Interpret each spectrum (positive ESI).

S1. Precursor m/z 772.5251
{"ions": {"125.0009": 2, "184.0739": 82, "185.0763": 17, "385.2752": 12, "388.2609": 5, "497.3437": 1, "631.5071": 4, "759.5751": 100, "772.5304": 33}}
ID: The ion is C45H75NO7P+. RT = 370 s

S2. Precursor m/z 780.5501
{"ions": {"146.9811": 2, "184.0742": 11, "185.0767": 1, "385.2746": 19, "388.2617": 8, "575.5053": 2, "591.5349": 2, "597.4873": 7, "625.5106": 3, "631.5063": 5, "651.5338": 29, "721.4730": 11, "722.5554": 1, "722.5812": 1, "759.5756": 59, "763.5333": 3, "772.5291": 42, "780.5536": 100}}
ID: The ion is C42H80NNaO8P+. Another ion of the same compound would help confirm this. RT = 371 s

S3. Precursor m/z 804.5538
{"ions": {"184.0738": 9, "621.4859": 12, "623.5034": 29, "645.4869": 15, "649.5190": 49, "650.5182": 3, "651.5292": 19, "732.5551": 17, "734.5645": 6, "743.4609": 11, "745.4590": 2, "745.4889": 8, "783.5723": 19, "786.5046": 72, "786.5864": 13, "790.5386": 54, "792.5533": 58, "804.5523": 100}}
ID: C44H80NNaO8P+; most likely C44H80NO8P as [M+Na]+. No structure assigned. Class: Glycerophospholipids. This scan alone may not settle the call. RT = 371 s.
Peaks:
790.5386 = C43H78NNaO8P+ (CH2 lost)
804.5523 = precursor

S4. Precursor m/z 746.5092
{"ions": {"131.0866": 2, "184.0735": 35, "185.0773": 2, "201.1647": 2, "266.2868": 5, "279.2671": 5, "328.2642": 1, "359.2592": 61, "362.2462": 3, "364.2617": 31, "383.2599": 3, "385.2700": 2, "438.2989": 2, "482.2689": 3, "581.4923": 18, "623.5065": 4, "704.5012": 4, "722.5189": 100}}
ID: Tentative composition C43H73NO7P+. This scan alone may not settle the call. RT = 373 s.
Peaks:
184.0735 = C5H15NO4P+
266.2868 = C18H36N+
279.2671 = C19H35O+
359.2592 = C23H35O3+
623.5065 = C41H67O4+

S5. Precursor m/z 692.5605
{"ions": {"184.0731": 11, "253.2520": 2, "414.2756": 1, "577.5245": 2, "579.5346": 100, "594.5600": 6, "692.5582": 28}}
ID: Reads as inorganic or metal-containing ion. This scan alone may not settle the call. RT = 378 s

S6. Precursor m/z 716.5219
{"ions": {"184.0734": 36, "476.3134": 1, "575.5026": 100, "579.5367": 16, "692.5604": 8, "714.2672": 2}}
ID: Tentative composition C39H75NO8P+. Class: Glycerophospholipids. RT = 378 s.
Peaks:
184.0734 = C5H15NO4P+
575.5026 = C37H67O4+
579.5367 = C37H71O4+

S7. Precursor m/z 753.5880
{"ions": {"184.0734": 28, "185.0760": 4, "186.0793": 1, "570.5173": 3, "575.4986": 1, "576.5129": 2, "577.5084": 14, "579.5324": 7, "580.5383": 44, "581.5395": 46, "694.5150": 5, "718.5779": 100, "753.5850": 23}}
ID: A weak lead: SM 36:1;O2, C41H83N2O6P, [M+Na]+. RT = 381 s.
Peaks:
694.5150 = C38H74NNaO6P+ (C3H9N lost)
753.5850 = precursor

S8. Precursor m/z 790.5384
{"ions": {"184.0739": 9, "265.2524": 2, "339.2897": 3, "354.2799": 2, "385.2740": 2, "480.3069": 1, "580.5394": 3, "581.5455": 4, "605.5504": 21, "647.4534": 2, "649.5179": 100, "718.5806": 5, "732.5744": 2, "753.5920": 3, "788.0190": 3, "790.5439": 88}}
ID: Tentative composition C45H77NO8P+. RT = 381 s

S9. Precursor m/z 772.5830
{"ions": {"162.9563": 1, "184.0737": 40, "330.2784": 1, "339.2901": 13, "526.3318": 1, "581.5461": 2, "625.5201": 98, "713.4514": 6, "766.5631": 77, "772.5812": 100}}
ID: C43H83NO8P+; most likely C43H82NO8P as [M+H]+. No structure assigned. Class: Glycerophospholipids. RT = 387 s.
Peaks:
184.0737 = C5H15NO4P+
339.2901 = C21H39O3+
772.5812 = precursor

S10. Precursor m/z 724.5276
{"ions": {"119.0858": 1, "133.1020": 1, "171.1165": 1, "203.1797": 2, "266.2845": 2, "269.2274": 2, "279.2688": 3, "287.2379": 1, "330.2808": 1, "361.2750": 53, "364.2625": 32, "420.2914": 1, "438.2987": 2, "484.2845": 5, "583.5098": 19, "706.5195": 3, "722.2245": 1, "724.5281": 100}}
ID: A weak lead: PE O-36:5, C41H74NO7P, [M+H]+. RT = 393 s.
Peaks:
203.1797 = C15H23+
266.2845 = C18H36N+
279.2688 = C19H35O+
361.2750 = C23H37O3+
484.2845 = C25H43NO6P+
583.5098 = C39H67O3+
706.5195 = C41H73NO6P+ (H2O lost)
724.5281 = precursor

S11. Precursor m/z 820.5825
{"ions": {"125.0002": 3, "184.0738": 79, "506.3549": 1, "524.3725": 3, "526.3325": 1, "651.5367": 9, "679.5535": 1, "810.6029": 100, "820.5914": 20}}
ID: Tentative composition C47H83NO8P+. Much of the strong signal is not assigned to this ion. RT = 407 s

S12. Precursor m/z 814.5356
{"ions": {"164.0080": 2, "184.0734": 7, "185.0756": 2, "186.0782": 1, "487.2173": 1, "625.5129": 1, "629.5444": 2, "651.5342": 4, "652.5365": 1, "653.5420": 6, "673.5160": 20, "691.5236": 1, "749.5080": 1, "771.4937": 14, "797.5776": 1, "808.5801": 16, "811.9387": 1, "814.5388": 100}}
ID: The ion is C45H78NNaO8P+. RT = 410 s

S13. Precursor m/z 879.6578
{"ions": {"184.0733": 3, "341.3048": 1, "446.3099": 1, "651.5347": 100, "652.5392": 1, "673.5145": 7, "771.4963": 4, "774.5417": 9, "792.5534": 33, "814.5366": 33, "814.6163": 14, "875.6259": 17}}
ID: Tentative composition C50H92N2O8P+. RT = 411 s.
Peaks:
792.5534 = C45H79NO8P+ (C5H13N lost)

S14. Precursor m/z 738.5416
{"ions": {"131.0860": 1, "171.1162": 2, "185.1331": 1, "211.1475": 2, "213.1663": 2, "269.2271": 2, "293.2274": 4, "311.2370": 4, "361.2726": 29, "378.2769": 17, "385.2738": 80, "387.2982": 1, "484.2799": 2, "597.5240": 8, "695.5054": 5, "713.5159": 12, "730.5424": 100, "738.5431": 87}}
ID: The ion is C42H77NO7P+. Class: Glycerophospholipids. RT = 412 s.
Peaks:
293.2274 = C22H29+
361.2726 = C23H37O3+
597.5240 = C40H69O3+
695.5054 = C40H72O7P+ (C2H5N lost)
738.5431 = precursor

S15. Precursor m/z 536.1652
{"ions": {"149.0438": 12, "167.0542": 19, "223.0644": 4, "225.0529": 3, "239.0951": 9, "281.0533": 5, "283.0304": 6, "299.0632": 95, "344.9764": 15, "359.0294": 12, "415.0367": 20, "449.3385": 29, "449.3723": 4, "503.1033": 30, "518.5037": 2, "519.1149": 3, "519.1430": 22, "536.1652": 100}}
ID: Reads as siloxane background ion. RT = 414 s

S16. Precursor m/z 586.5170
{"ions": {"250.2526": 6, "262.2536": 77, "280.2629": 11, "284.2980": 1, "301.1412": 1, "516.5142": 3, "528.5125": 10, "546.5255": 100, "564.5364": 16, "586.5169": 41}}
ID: A weak lead: Cer 36:2;O2, C36H69NO3, [M+Na]+. RT = 417 s.
Peaks:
262.2536 = C18H32N+
586.5169 = precursor

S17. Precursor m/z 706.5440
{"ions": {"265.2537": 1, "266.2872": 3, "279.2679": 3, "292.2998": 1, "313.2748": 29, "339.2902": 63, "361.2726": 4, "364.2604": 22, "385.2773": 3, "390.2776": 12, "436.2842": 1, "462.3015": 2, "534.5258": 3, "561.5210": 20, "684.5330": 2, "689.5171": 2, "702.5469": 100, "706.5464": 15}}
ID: Tentative composition C45H72NO5+. Class: Glycerolipids. This scan alone may not settle the call. RT = 422 s.
Peaks:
313.2748 = C19H37O3+
339.2902 = C21H39O3+
361.2726 = C23H37O3+
706.5464 = precursor

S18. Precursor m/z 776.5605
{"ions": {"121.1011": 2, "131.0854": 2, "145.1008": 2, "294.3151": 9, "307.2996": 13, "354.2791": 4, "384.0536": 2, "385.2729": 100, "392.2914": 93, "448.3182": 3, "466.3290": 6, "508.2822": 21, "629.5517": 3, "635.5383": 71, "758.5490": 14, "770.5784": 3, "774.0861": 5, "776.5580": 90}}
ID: A weak lead: PE O-40:7, C45H78NO7P, [M+H]+. RT = 424 s.
Peaks:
294.3151 = C20H40N+
307.2996 = C21H39O+
392.2914 = C20H43NO4P+
508.2822 = C27H43NO6P+
758.5490 = C45H77NO6P+ (H2O lost)
776.5580 = precursor

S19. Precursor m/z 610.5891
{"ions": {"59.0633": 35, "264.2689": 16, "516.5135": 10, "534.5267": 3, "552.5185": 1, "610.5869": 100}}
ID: Reads as inorganic or metal-containing ion. This scan alone may not settle the call. RT = 427 s

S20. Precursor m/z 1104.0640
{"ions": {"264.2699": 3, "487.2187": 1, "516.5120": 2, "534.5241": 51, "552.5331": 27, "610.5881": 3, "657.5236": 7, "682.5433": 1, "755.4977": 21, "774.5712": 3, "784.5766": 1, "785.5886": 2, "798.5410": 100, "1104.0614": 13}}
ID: Tentative composition C70H139N2O6+. Much of the strong signal is not assigned to this ion. RT = 428 s

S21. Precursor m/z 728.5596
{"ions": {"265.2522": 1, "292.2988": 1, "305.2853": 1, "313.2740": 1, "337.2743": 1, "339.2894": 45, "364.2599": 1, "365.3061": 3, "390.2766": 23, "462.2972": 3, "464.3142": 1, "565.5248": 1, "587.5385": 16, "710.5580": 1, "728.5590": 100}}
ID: A weak lead: PE O-36:3, C41H78NO7P, [M+H]+. RT = 429 s.
Peaks:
339.2894 = C21H39O3+
365.3061 = C23H41O3+
462.2972 = C23H45NO6P+
587.5385 = C39H71O3+
728.5590 = precursor

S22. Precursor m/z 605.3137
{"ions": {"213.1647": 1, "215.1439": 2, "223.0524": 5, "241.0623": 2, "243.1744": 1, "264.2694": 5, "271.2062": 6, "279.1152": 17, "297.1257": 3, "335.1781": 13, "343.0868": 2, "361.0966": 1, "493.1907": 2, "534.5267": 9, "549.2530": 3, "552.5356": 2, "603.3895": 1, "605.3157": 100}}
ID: C33H51O6P2+; most likely C33H50O6P2 as [M+H]+. No structure assigned. This scan alone may not settle the call. RT = 431 s.
Peaks:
213.1647 = C16H21+
215.1439 = C15H19O+
223.0524 = C11H12O3P+
243.1744 = C17H23O+
271.2062 = C19H27O+
335.1781 = C19H28O3P+
343.0868 = C15H21O5P2+
361.0966 = C15H23O6P2+
493.1907 = C25H35O6P2+
549.2530 = C29H43O6P2+ (C4H8 lost)
605.3157 = precursor
Chance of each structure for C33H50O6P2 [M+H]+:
Bis (2,4-di-tert-butylphenyl) pentaerythritol diphosphite, CC(C)(C)c1ccc(OP2OCC3(CO2)COP(Oc2ccc(C(C)(C)C)cc2C(C)(C)C)OC3)c(C(C)(C)C)c1, p=16%
CC(C)Cc1ccc(OP2OCC3(COP(Oc4ccc(C(C)(C)C)cc4CC(C)C)OC3)CO2)c(C(C)(C)C)c1, p=5%
other, p=79%

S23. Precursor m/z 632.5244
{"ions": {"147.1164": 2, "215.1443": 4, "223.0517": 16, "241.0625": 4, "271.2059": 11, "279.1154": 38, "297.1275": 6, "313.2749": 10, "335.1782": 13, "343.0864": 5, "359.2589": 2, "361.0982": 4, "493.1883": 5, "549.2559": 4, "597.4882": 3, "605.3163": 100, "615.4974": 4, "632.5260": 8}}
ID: The ion is C39H70NO5+. This scan alone may not settle the call. Much of the strong signal is not assigned to this ion. RT = 432 s

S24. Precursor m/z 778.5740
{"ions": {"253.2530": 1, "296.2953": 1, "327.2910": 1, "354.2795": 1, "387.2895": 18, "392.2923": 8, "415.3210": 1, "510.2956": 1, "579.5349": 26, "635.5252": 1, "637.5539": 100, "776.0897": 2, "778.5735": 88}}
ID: The ion is C45H81NO7P+. RT = 432 s

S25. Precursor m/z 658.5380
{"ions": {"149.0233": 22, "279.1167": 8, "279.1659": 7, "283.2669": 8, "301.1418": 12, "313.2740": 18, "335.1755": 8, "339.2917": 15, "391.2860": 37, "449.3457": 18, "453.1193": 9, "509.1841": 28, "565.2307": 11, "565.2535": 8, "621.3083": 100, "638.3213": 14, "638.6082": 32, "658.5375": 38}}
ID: Tentative composition C41H72NO5+. Much of the strong signal is not assigned to this ion. RT = 437 s

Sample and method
Organism or sample type: Mus musculus
Genotype: wild type
Time: 1 year old
Material: retinal tissue
Project: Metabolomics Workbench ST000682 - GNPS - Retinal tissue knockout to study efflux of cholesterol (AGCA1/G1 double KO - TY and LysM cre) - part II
Tags: Metabolomics Workbench, ST000682, MS analysis
Repository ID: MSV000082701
